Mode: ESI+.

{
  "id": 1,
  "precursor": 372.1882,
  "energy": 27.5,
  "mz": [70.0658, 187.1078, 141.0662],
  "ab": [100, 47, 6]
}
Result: Tentative composition C15H26N5O6+.
Assigned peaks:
70.0658: C4H8N+
141.0662: C6H9N2O2+
187.1078: C8H15N2O3+

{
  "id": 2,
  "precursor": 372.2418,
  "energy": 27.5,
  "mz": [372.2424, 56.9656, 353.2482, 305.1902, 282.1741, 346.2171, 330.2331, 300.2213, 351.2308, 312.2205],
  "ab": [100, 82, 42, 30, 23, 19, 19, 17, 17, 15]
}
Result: Precursor loses C2H2O to 330.2331, C2H4O2 to 312.2205. No formula scored well. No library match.

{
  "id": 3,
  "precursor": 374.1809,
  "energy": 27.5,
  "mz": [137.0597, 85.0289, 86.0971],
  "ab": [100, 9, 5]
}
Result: Tentatively Zingerone I(2)-glucopyranoside, COc1cc(CCC(C)=O)ccc1OC1OC(CO)C(O)C(O)C1O or a related isomer (C17H24O8, [M+NH4]+).
Assigned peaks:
85.0289: C4H5O2+
137.0597: C8H9O2+
Ranked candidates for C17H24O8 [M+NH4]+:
Zingerone I(2)-glucopyranoside, COc1cc(CCC(C)=O)ccc1OC1OC(CO)C(O)C(O)C1O: 0.67
none of these: 0.33

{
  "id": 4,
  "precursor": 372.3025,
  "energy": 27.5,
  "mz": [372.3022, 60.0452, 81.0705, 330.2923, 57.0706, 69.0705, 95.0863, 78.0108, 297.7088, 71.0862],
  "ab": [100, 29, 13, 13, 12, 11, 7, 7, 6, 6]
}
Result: Precursor loses C2H2O to 330.2923. By mass alone: 81.0705 C6H9+, 71.0862 C5H11+, 69.0705 C5H9+. No formula scored well. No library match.

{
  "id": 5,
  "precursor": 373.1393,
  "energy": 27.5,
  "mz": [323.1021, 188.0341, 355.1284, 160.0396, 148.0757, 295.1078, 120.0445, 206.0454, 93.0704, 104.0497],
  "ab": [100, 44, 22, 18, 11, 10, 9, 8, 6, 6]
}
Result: Tentative composition C19H21N2O6+.

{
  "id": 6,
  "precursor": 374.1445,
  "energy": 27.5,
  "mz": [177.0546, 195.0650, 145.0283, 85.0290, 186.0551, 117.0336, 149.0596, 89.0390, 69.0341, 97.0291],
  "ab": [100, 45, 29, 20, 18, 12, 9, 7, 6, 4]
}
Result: Tentatively COc1cc(C=CC(=O)O)ccc1OC1OC(CO)C(O)C(O)C1O or a related isomer (C16H20O9, [M+NH4]+).
Assigned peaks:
69.0341: C4H5O+
85.0290: C4H5O2+
89.0390: C7H5+
97.0291: C5H5O2+
117.0336: C8H5O+
145.0283: C9H5O2+
149.0596: C9H9O2+
177.0546: C10H9O3+
186.0551: C11H8NO2+
195.0650: C10H11O4+
Ranked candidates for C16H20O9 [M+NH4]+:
COc1cc(C=CC(=O)O)ccc1OC1OC(CO)C(O)C(O)C1O: 0.60
Feruloyl Hexoside, COc1cc(C=CC(=O)OC2OC(CO)C(O)C(O)C2O)ccc1O: 0.12
none of these: 0.28

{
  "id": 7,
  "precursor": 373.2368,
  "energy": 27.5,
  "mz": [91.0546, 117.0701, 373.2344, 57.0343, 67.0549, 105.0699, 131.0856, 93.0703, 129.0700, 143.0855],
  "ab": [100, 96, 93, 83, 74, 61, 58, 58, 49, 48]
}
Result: By mass alone: 143.0855 C11H11+, 131.0856 C10H11+, 129.0700 C10H9+, 117.0701 C9H9+, 105.0699 C8H9+, 93.0703 C7H9+, 91.0546 C7H7+, 67.0549 C5H7+. No formula scored well. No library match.

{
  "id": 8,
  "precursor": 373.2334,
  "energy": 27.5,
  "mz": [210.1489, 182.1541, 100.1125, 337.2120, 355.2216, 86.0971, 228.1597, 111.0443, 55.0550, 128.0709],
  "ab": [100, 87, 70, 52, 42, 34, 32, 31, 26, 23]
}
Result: Likely O=C(O)CCCCC(=O)NCCCCCCNC(=O)CCCCC(=O)O (C18H32N2O6, [M+H]+).
Assigned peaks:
55.0550: C4H7+
86.0971: C5H12N+
100.1125: C6H14N+
111.0443: C6H7O2+
128.0709: C6H10NO2+
182.1541: C11H20NO+
210.1489: C12H20NO2+
228.1597: C12H22NO3+ (piece *CCCCCCNC(=O)CCCCC(=O)O)
337.2120: C18H29N2O4+ loss of 2 H2O
Ranked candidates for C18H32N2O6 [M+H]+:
O=C(O)CCCCC(=O)NCCCCCCNC(=O)CCCCC(=O)O: 0.74
none of these: 0.26

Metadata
Organism listed for the study: Marchantia polymorpha
MS platform: Q Exactive
Dataset: Reference metabolome of Marchantia polymorpha, several tissues, redundant spectra removed
